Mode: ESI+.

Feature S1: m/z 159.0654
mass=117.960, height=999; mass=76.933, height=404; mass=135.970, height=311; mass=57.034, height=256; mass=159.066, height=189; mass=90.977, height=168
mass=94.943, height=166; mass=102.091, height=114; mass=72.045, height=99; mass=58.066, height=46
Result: Likely inorganic or metal-containing ion. A better scan would help confirm this. (p = 0.78). RT = 8.3 min

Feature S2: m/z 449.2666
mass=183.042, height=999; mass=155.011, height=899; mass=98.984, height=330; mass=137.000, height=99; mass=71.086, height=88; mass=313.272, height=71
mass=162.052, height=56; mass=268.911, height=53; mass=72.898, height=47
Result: Best ion formula, uncertain: C22H42O7P+. Another ion of the same compound would help confirm this. (p = 0.71). RT = 8.4 min.
Assigned peaks: 183.042 C5H12O5P+; 155.011 C3H8O5P+; 137.000 C3H6O4P+; 98.984 H4O4P+; 71.086 C5H11+

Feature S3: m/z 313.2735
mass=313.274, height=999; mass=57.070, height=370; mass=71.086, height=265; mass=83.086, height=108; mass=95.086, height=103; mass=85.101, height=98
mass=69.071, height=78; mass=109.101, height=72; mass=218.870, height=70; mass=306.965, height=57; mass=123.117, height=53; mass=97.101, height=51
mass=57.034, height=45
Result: Likely the lipid MG 16:0 (C19H38O4, [M+H-H2O]+). (p = 0.81). RT = 8.5 min.
Assigned peaks: 313.274 precursor; 123.117 C9H15+; 109.101 C8H13+; 97.101 C7H13+; 95.086 C7H11+; 85.101 C6H13+; 83.086 C6H11+; 71.086 C5H11+; 69.071 C5H9+; 57.070 C4H9+; 57.034 C3H5O+

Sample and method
Species: Mus musculus
MS platform: Q Exactive
Study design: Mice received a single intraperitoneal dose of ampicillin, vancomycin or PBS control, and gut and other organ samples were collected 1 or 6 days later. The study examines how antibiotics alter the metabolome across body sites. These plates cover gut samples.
Sample: method: reverse phase C18, positive ESI, Q Exactive; material: duodenum; extract: methanol-water (1:1)
Dataset: ABX 3D Mouse Plates 1-16
